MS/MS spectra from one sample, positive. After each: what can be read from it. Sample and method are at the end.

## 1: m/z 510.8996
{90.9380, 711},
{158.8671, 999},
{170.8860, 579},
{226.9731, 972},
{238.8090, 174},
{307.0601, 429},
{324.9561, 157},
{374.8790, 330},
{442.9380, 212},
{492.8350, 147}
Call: Reads as inorganic or metal-containing ion. It comes off at 340 s.

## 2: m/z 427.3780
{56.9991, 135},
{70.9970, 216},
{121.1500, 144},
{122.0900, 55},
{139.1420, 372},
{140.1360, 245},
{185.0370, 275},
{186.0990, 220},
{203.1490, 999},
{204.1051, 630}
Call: The ion is C26H51O4+. A better scan would help confirm this. Much of the strong signal is not assigned to this ion. It comes off at 338 s.

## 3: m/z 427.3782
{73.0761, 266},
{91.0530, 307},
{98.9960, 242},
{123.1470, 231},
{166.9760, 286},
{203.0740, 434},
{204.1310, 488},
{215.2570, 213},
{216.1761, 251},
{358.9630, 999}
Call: The ion is C26H51O4+. A better scan would help confirm this. Much of the strong signal is not assigned to this ion. It comes off at 340 s.

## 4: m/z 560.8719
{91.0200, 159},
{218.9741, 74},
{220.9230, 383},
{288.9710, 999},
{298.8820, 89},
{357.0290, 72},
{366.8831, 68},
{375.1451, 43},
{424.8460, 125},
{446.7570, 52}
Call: Reads as inorganic or metal-containing ion. It comes off at 336 s.

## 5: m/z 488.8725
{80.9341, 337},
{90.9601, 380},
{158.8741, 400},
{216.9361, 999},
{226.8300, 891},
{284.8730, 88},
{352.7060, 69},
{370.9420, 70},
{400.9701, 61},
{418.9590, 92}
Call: Reads as inorganic or metal-containing ion. It comes off at 340 s.

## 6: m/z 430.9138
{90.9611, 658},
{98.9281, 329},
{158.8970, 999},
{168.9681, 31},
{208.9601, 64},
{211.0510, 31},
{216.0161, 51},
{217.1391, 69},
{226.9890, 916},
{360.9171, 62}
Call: Reads as inorganic or metal-containing ion. It comes off at 339 s.

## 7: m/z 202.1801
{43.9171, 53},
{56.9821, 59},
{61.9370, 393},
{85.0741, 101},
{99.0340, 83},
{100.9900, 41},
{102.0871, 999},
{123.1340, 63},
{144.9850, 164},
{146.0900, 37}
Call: Ion formula probably C11H24NO2+. Much of the strong signal is not assigned to this ion. It comes off at 337 s.

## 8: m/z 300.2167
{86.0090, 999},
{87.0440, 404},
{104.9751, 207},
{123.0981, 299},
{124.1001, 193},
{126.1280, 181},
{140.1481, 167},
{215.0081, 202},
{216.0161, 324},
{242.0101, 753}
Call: Peaks explained: 126.1280 C8H16N+, 87.0440 C4H7O2+. Ion formula probably C16H30NO4+. Much of the strong signal is not assigned to this ion. It comes off at 339 s.

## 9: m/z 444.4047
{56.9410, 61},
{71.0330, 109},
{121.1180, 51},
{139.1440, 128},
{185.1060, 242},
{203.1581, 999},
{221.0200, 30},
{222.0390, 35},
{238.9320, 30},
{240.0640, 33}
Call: The ion is C26H54NO4+. A better scan would help confirm this. Much of the strong signal is not assigned to this ion. It comes off at 338 s.

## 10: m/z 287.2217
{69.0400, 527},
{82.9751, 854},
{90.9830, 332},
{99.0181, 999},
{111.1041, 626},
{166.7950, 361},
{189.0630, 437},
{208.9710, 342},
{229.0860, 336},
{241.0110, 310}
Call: No confident match or formula. It comes off at 335 s.

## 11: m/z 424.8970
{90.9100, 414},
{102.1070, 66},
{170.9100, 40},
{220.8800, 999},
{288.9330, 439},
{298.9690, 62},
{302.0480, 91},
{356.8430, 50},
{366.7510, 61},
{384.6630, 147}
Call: Reads as inorganic or metal-containing ion. It comes off at 339 s.

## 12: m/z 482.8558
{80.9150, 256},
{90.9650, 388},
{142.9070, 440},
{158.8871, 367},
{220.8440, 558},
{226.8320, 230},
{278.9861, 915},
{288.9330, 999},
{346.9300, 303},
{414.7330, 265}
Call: Reads as inorganic or metal-containing ion. It comes off at 335 s.

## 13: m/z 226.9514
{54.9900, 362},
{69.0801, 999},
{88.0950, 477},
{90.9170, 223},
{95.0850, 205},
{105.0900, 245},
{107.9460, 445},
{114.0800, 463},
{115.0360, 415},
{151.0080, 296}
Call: Unknown. It comes off at 337 s.

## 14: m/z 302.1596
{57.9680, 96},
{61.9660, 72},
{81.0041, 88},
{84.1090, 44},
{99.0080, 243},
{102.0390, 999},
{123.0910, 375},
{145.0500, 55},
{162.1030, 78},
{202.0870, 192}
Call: The ion is C14H24NO6+. A better scan would help confirm this. Much of the strong signal is not assigned to this ion. It comes off at 337 s.

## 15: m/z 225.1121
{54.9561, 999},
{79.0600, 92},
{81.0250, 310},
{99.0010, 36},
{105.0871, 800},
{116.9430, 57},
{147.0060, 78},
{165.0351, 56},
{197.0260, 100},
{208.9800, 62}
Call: The ion is C12H17O4+. A better scan would help confirm this. It comes off at 336 s.

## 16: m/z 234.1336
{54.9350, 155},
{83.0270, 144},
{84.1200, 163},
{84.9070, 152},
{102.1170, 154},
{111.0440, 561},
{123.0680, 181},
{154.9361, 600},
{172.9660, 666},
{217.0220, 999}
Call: Ion formula probably C10H20NO5+. Much of the strong signal is not assigned to this ion. It comes off at 340 s.

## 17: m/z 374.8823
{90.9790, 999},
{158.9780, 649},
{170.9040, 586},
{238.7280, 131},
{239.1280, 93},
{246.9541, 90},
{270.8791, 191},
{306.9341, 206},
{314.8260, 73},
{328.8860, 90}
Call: Reads as inorganic or metal-containing ion. It comes off at 335 s.

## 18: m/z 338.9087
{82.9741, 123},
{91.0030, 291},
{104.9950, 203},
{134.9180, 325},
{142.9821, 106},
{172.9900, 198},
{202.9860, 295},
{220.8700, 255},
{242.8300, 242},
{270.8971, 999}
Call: Reads as inorganic or metal-containing ion. It comes off at 337 s.

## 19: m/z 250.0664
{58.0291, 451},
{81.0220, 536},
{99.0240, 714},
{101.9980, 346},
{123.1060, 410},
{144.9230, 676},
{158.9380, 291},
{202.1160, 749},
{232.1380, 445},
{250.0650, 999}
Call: No annotation. It comes off at 337 s.

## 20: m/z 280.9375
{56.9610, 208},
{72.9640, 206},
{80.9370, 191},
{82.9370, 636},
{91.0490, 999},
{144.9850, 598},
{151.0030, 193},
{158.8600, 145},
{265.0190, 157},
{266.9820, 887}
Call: Reads as inorganic or metal-containing ion. It comes off at 339 s.

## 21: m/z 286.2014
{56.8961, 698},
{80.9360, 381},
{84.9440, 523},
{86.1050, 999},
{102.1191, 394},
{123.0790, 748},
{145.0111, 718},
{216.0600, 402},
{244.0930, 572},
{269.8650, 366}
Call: Ion formula probably C15H28NO4+. Much of the strong signal is not assigned to this ion. It comes off at 335 s.

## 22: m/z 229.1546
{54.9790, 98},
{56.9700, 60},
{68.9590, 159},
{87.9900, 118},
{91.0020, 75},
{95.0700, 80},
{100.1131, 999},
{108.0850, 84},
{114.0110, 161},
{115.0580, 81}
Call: Ion formula probably C11H21N2O3+. A better scan would help confirm this. It comes off at 335 s.

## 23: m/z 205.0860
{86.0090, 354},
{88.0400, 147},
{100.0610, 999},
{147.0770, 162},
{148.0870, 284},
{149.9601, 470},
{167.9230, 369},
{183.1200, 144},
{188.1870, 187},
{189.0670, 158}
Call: Not annotated. It comes off at 335 s.

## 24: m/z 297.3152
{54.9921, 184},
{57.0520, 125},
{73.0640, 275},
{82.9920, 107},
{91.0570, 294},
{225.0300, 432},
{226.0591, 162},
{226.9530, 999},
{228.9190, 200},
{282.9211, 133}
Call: Ion formula probably C20H41O+. Much of the strong signal is not assigned to this ion. It comes off at 340 s.

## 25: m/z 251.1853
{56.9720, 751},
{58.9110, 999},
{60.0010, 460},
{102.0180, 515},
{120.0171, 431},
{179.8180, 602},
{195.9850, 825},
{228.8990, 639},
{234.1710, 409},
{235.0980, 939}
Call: Not annotated. It comes off at 335 s.

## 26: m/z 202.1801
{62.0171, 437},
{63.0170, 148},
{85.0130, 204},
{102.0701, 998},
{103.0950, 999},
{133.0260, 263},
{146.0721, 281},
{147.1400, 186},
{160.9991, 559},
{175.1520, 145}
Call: Ion formula probably C11H24NO2+. Much of the strong signal is not assigned to this ion. It comes off at 339 s.

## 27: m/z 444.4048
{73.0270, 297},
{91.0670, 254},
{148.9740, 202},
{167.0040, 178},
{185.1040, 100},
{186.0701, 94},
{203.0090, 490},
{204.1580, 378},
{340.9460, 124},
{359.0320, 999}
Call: Ion formula probably C26H54NO4+. Much of the strong signal is not assigned to this ion. It comes off at 340 s.

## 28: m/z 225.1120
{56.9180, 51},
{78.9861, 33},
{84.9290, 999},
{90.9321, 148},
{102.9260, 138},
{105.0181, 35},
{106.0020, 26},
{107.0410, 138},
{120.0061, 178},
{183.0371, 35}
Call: The ion is C12H17O4+. A better scan would help confirm this. Much of the strong signal is not assigned to this ion. It comes off at 337 s.

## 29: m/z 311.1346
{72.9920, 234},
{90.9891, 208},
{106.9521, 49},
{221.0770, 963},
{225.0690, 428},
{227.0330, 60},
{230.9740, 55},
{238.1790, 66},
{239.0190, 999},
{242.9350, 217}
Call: Reads as siloxane background ion. A better scan would help confirm this. It comes off at 335 s.

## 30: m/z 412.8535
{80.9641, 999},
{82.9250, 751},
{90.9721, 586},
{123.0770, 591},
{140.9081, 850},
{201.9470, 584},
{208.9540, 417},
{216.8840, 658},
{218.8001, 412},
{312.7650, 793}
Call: Reads as inorganic or metal-containing ion. It comes off at 335 s.

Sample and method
Sample origin: Homo sapiens
Acquired on: Orbitrap Eclipse
Sample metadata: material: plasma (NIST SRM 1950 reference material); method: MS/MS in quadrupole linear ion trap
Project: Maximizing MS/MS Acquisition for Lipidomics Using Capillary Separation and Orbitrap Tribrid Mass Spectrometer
